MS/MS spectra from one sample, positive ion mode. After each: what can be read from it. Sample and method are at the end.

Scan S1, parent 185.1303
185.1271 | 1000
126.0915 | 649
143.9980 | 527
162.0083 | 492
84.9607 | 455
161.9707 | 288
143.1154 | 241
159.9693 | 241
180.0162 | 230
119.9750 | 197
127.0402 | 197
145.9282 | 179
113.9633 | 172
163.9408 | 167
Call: Ion formula probably C9H17N2O2+. This scan alone may not settle the call. Much of the strong signal is not assigned to this ion. RT 0.7 min.

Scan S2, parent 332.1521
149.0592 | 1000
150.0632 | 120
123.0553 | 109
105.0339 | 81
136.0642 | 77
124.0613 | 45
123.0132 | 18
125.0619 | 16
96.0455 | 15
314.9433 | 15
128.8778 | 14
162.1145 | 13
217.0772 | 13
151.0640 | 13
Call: Composition C18H22NO5+; not identified further. This scan alone may not settle the call. RT 0.6 min.
Peak formulas, by exact mass: 105.0339 C7H5O+; 149.0592 C9H9O2+
Chance of each structure for C18H18O5 [M+NH4]+: 30% Diethylene glycol dibenzoate, O=C(OCCOCCOC(=O)c1ccccc1)c1ccccc1; 70% not listed

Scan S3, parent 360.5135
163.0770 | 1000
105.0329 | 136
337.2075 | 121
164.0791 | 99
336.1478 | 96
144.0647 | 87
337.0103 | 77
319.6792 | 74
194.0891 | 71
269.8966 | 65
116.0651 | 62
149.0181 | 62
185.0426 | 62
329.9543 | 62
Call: No annotation. RT 1.8 min.

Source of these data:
Source: Homo sapiens
Acquired on: impact
Study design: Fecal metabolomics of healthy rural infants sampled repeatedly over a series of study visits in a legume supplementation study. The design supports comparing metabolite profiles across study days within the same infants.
Run details: clinical group: healthy; time: day 18; method: C18 reverse phase, ESI positive, Maxis Impact HD; extract: ethanol-water (9:1); material: feces
Data set: Malawi Legume Study
Keywords: Stool, metabolomics
